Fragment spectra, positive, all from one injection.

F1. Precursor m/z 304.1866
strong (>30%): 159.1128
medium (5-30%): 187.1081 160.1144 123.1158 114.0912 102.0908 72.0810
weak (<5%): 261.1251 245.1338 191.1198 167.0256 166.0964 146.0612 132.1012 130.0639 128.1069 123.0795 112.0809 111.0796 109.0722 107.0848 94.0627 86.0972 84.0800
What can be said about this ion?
[M+H]+ of C13H25N3O5; a weak lead is Ser-Val-Val, CC(C)C(NC(=O)C(NC(=O)C(N)CO)C(C)C)C(=O)O or something close to it. tR 53 s.
Possible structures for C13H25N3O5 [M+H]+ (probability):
Ser-Val-Val, CC(C)C(NC(=O)C(NC(=O)C(N)CO)C(C)C)C(=O)O, p=0.61
something else, p=0.39
Assigned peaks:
72.0810 = C4H10N+
102.0908 = C5H12NO+
114.0912 = C6H12NO+
123.1158 = C9H15+
132.1012 = C6H14NO2+
159.1128 = C7H15N2O2+
187.1081 = C8H15N2O3+

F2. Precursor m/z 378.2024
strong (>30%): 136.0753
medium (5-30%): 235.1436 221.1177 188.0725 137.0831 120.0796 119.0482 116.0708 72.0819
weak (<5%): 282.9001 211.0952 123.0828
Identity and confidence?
[M+H]+ of C19H27N3O5; probably Tyr-Val-Pro, CC(C)C(NC(=O)C(N)Cc1ccc(O)cc1)C(=O)N1CCCC1C(=O)O or a near isomer. tR 112 s.
Possible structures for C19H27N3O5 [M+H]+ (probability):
Tyr-Val-Pro, CC(C)C(NC(=O)C(N)Cc1ccc(O)cc1)C(=O)N1CCCC1C(=O)O, p=0.77
something else, p=0.23
Assigned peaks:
116.0708 = C5H10NO2+
119.0482 = C8H7O+
136.0753 = C8H10NO+
221.1177 = C13H17O3+
235.1436 = C13H19N2O2+

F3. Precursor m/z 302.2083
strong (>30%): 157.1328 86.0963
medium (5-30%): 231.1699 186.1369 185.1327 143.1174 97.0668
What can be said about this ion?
[M+H]+ of C14H27N3O4; a weak lead is Ala-Ile-Val, CCC(C)C(NC(=O)C(C)N)C(=O)NC(C(=O)O)C(C)C or something close to it. tR 170 s.
Possible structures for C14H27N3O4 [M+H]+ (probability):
Ala-Ile-Val, CCC(C)C(NC(=O)C(C)N)C(=O)NC(C(=O)O)C(C)C, p=0.57
Ala-Leu-Val, CC(C)CC(NC(=O)C(C)N)C(=O)NC(C(=O)O)C(C)C, p=0.06
something else, p=0.37
Assigned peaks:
86.0963 = C5H12N+
143.1174 = C7H15N2O+
157.1328 = C8H17N2O+
231.1699 = C11H23N2O3+ (C3H5NO lost)

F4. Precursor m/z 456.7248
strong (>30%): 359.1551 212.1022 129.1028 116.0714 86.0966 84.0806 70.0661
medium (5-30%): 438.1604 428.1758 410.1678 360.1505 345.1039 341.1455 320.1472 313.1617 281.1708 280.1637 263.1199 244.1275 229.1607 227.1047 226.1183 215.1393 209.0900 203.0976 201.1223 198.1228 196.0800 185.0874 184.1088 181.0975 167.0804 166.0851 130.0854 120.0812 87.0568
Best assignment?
Fragments with one fitting formula: 129.1028 C6H13N2O+, 120.0812 C8H10N+, 86.0966 C5H12N+, 84.0806 C5H10N+. Possible markers: 86.0966 (leucine or isoleucine immonium), 84.0806 (lysine or pipecolate immonium). No confident formula. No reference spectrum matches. tR 186 s.

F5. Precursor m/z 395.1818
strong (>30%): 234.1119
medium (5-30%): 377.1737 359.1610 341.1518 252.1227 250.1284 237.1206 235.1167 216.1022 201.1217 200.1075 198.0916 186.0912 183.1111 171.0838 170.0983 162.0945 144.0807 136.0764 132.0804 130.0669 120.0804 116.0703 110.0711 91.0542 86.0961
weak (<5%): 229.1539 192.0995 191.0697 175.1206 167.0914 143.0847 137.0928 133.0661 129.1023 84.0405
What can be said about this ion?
Mass differences fit 2 H2O to 359.1610. Fragments with one fitting formula: 144.0807 C10H10N+, 132.0804 C9H10N+, 120.0804 C8H10N+, 116.0703 C5H10NO2+, 110.0711 C5H8N3+, 91.0542 C7H7+, 86.0961 C5H12N+. Possible markers: 120.0804 (phenylalanine immonium). No confident formula. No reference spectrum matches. tR 191 s.

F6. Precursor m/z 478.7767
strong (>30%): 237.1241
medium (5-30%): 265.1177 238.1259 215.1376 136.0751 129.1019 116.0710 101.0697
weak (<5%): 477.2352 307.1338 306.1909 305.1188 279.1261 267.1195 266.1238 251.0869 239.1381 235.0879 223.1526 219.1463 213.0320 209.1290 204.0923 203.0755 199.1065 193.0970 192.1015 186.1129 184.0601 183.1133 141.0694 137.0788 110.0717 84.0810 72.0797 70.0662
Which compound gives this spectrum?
Fragments with one fitting formula: 129.1019 C6H13N2O+, 116.0710 C5H10NO2+. No confident formula. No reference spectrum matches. tR 192 s.

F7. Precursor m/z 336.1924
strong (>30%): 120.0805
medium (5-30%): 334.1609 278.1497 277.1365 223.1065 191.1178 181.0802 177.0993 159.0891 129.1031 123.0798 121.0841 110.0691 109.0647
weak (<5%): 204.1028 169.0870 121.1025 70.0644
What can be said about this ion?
C17H26N3O4+; most likely C17H25N3O4 as [M+H]+. No structure assigned. tR 194 s.
Possible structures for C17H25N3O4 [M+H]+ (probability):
Phe-Ala-Val, CC(NC(=O)C(N)Cc1ccccc1)C(=O)NC(C(=O)O)C(C)C, p=0.29
Ala-Phe-Val, CC(N)C(=O)NC(Cc1ccccc1)C(=O)NC(C(=O)O)C(C)C, p=0.18
something else, p=0.53
Assigned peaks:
70.0644 = C4H8N+
109.0647 = C7H9O+
120.0805 = C8H10N+
129.1031 = C6H13N2O+
191.1178 = C11H15N2O+
223.1065 = C11H15N2O3+
278.1497 = C14H20N3O3+ (C3H6O lost)

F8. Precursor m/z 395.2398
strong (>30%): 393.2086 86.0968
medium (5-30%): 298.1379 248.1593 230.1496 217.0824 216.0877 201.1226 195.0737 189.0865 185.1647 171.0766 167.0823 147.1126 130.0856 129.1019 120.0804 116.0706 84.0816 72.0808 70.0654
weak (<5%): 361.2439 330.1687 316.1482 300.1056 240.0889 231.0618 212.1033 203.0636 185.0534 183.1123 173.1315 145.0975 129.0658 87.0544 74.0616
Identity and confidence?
Fragments with one fitting formula: 171.0766 C7H11N2O3+, 147.1126 C6H15N2O2+, 129.1019 C6H13N2O+, 120.0804 C8H10N+, 116.0706 C5H10NO2+, 86.0968 C5H12N+, 72.0808 C4H10N+, 70.0654 C4H8N+. Possible markers: 86.0968 (leucine or isoleucine immonium). No confident formula. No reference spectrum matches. tR 197 s.

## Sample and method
Source: Homo sapiens
MS platform: maXis
Extract: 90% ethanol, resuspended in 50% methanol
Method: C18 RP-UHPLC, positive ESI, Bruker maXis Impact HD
Material: feces (swab extract)
Title: feeding study
Accession: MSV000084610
